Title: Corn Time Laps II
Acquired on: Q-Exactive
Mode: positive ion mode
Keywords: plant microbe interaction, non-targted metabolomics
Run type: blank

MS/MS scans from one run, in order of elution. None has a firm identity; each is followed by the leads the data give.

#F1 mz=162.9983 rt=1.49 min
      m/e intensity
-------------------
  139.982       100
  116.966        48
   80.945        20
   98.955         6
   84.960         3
Likely inorganic or metal-containing ion.

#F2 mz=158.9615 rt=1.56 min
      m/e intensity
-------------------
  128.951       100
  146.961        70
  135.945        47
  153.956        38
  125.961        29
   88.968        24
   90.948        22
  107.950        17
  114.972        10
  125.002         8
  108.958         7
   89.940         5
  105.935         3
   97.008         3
Likely inorganic or metal-containing ion.

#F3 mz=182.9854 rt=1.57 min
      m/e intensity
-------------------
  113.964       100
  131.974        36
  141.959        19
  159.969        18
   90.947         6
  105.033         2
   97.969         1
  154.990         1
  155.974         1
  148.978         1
Likely inorganic or metal-containing ion.

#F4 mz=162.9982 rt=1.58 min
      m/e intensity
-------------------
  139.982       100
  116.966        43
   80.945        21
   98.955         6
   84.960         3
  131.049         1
Likely inorganic or metal-containing ion.

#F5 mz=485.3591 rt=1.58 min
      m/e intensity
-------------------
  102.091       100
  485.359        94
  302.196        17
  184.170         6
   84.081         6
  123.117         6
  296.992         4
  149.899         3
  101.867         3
[M+H]+ of C26H48N2O6, probably CC1(C)CC(OC(=O)CCC(=O)OC2CC(C)(C)N(CCO)C(C)(C)C2)CC(C)(C)N1CCO. Class: Piperidines.
Structure candidates for C26H48N2O6 [M+H]+, most likely first: CC1(C)CC(OC(=O)CCC(=O)OC2CC(C)(C)N(CCO)C(C)(C)C2)CC(C)(C)N1CCO (0.72); CCON1C(C)(C)CC(OC(=O)CCC(=O)OC2CC(C)(C)N(OCC)C(C)(C)C2)CC1(C)C (0.04); not listed (0.24)
Peak assignments: 485.359 = C26H49N2O6+ (precursor); 302.196 = C15H28NO5+; 184.170 = C11H22NO+; 123.117 = C9H15+; 102.091 = C5H12NO+; 84.081 = C5H10N+ tetrahydropyridinium (piperidine type)

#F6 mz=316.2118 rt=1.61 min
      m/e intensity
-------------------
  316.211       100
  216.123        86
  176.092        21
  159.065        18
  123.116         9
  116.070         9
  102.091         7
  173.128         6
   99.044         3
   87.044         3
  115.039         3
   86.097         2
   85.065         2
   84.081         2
[M+H]+ of C16H29NO5; best candidate, uncertain: COC(=O)CCC(=O)OCCN1C(C)(C)CC(O)CC1(C)C.
Structure candidates for C16H29NO5 [M+H]+, most likely first: COC(=O)CCC(=O)OCCN1C(C)(C)CC(O)CC1(C)C (0.64); C=C(CC(=O)OC)OOCCN1C(C)(C)CC(O)CC1(C)C (0.06); COC(=O)CCC(=O)OCCN1C(C)(C)CCC(O)C1(C)C (0.03); not listed (0.27)
Peak assignments: 316.211 = C16H30NO5+ (precursor); 216.123 = C10H18NO4+; 176.092 = C7H14NO4+; 159.065 = C7H11O4+; 123.116 = C9H15+; 116.070 = C5H10NO2+; 102.091 = C5H12NO+

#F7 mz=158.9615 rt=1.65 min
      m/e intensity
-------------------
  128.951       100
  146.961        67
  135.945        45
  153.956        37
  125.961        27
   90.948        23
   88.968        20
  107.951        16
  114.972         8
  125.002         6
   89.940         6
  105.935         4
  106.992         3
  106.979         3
Likely inorganic or metal-containing ion.

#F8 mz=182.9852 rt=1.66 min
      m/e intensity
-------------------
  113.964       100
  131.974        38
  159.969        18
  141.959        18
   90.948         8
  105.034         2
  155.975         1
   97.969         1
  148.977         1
Likely inorganic or metal-containing ion.

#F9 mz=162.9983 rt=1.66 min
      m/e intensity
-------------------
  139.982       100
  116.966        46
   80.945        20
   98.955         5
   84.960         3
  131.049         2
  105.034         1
Likely inorganic or metal-containing ion.

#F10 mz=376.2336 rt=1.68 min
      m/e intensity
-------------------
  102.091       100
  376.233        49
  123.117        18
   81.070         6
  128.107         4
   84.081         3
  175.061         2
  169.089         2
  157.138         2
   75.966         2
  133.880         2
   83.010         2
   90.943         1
Ion formula probably C18H34NO7+.
Peak assignments: 376.233 = C18H34NO7+ (precursor); 123.117 = C9H15+; 102.091 = C5H12NO+; 81.070 = C6H9+

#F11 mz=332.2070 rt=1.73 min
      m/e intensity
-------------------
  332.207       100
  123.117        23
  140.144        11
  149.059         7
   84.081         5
C16H30NO6+; most likely C16H29NO6 as [M+H]+. No structure assigned. A better scan would help confirm this.
Peak assignments: 332.207 = C16H30NO6+ (precursor); 140.144 = C9H18N+; 123.117 = C9H15+; 84.081 = C5H10N+

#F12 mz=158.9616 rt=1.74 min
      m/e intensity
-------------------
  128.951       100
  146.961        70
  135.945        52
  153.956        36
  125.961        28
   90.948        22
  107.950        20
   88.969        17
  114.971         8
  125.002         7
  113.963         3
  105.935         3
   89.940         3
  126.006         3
Likely inorganic or metal-containing ion.

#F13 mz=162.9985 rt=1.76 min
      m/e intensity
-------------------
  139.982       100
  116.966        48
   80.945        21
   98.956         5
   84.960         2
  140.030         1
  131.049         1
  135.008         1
Likely inorganic or metal-containing ion.

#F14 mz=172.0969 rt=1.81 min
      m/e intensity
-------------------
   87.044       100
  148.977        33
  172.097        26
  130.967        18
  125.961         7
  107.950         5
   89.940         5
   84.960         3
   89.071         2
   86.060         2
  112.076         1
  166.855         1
Ion formula C8H14NO3+; adduct and structure open. A better scan would help confirm this.
Peak assignments: 172.097 = C8H14NO3+ (precursor); 87.044 = C4H7O2+ loss of C4H7NO

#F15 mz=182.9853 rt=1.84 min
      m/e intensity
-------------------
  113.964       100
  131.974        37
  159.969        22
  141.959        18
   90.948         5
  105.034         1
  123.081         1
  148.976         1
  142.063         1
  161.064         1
Likely inorganic or metal-containing ion.

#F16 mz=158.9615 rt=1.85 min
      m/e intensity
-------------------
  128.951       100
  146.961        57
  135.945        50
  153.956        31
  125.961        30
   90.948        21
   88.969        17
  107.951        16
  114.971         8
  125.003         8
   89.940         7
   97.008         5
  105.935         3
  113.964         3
Likely inorganic or metal-containing ion.

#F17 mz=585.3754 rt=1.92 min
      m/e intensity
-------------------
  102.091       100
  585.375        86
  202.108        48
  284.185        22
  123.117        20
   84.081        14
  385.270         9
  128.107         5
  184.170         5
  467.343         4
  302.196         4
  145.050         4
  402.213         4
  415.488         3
Ion formula probably C30H53N2O9+.
Structure candidates for C30H52N2O9 [M+H]+, most likely first: CC1(C)CC(OC(=O)CCC(=O)OC2CC(C)(C)N(CCOC(=O)CCC(=O)O)C(C)(C)C2)CC(C)(C)N1CCO (in silico) (0.10); not listed (0.90)
Peak assignments: 585.375 = C30H53N2O9+ (precursor); 385.270 = C20H37N2O5+; 284.185 = C15H26NO4+; 202.108 = C9H16NO4+; 184.170 = C11H22NO+; 128.107 = C7H14NO+; 123.117 = C9H15+; 102.091 = C5H12NO+; 84.081 = C5H10N+

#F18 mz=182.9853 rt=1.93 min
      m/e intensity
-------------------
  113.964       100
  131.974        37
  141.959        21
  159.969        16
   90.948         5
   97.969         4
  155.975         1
Likely inorganic or metal-containing ion.

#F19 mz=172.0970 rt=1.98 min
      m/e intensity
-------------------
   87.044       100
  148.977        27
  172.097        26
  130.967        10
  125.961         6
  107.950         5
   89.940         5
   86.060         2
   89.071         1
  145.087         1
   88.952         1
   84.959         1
Ion formula C8H14NO3+; adduct and structure open. A better scan would help confirm this.
Peak assignments: 172.097 = C8H14NO3+ (precursor); 87.044 = C4H7O2+ loss of C4H7NO

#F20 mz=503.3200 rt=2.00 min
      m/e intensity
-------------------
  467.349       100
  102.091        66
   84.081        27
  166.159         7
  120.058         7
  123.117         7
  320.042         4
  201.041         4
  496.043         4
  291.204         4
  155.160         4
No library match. No confident formula. Fragments with one fitting formula: 166.159 C11H20N+, 123.117 C9H15+, 102.091 C5H12NO+, 84.081 C5H10N+. Often a marker: 84.081 (lysine or pipecolate immonium); isomers are possible.

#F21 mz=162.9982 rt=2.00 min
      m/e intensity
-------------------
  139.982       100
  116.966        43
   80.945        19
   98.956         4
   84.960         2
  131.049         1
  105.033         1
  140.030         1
Likely inorganic or metal-containing ion.

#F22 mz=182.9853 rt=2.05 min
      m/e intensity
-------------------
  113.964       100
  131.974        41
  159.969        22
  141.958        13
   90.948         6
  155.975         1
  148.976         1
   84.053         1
Likely inorganic or metal-containing ion.

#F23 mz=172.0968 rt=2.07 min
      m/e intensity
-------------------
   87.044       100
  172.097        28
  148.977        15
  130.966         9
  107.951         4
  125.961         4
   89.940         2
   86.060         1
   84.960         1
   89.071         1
Ion formula C8H14NO3+; adduct and structure open. A better scan would help confirm this.
Peak assignments: 172.097 = C8H14NO3+ (precursor); 87.044 = C4H7O2+ loss of C4H7NO

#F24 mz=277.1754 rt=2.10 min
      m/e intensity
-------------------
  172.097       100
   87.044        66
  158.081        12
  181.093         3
Ion formula probably C12H25N2O5+.
Peak assignments: 172.097 = C8H14NO3+; 158.081 = C7H12NO3+; 87.044 = C4H7O2+

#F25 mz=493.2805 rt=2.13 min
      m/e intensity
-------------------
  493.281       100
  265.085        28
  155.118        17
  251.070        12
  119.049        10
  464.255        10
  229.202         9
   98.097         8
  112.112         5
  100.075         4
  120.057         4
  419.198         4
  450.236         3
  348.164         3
[M+H]+ of C28H36N4O4; a weak lead is O=C1C2c3cc(ccc3OC2c2ccc(O)cc2)C2CC(O)=NCCCN1CCCCNCCCN2 or something close to it. Class: 2-arylbenzofuran flavonoids.
Structure candidates for C28H36N4O4 [M+H]+, most likely first: O=C1C2c3cc(ccc3OC2c2ccc(O)cc2)C2CC(O)=NCCCN1CCCCNCCCN2 (0.35); O=C1CC2NCCCNCCCCN(CCCN1)C(=O)C=Cc1ccc(O)c(c1)Oc1ccc2cc1 (0.12); O=C1CC2NCCCNCCCCN(CCCN1)C(=O)C1c3c(cccc32)OC1c1ccc(O)cc1 (0.11); O=C1CC2NCCCCNCCCN(CCCN1)C(=O)C1c3cc2ccc3OC1c1ccc(O)cc1 (0.06); not listed (0.36)
Peak assignments: 493.281 = C28H37N4O4+ (precursor); 464.255 = C27H34N3O4+ loss of CH3N; 419.198 = C25H27N2O4+ loss of C3H10N2; 265.085 = C17H13O3+; 251.070 = C16H11O3+; 229.202 = C11H25N4O+; 155.118 = C8H15N2O+; 120.057 = C8H8O+•; 119.049 = C8H7O+; 112.112 = C7H14N+; 100.075 = C5H10NO+; 98.097 = C6H12N+

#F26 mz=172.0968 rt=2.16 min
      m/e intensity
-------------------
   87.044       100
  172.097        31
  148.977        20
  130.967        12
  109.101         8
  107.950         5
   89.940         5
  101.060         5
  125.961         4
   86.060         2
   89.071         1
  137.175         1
Ion formula C8H14NO3+; adduct and structure open. A better scan would help confirm this.
Peak assignments: 172.097 = C8H14NO3+ (precursor); 101.060 = C5H9O2+ loss of C3H5NO; 87.044 = C4H7O2+ loss of C4H7NO

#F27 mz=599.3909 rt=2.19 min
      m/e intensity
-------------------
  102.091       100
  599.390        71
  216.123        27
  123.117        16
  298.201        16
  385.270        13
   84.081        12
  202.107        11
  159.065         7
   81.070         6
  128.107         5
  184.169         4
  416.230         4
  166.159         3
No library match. Formula candidates: C31H55N2O9+, score 0.64. Under C31H55N2O9+: fragment formulas: 385.270 C20H37N2O5+, 298.201 C16H28NO4+, 216.123 C10H18NO4+, 202.107 C9H16NO4+, 159.065 C7H11O4+, 128.107 C7H14NO+, 123.117 C9H15+, 102.091 C5H12NO+, 84.081 C5H10N+, 81.070 C6H9+.

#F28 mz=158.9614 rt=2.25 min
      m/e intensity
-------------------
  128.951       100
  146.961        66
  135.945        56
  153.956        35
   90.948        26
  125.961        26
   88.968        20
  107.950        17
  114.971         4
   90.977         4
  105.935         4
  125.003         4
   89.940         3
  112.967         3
Likely inorganic or metal-containing ion.

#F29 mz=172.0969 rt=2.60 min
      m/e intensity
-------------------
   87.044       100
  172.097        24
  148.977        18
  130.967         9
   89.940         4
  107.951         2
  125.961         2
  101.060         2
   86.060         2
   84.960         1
Ion formula probably C8H14NO3+. Possibly formed in the source.
Peak assignments: 172.097 = C8H14NO3+ (precursor); 87.044 = C4H7O2+ loss of C4H7NO
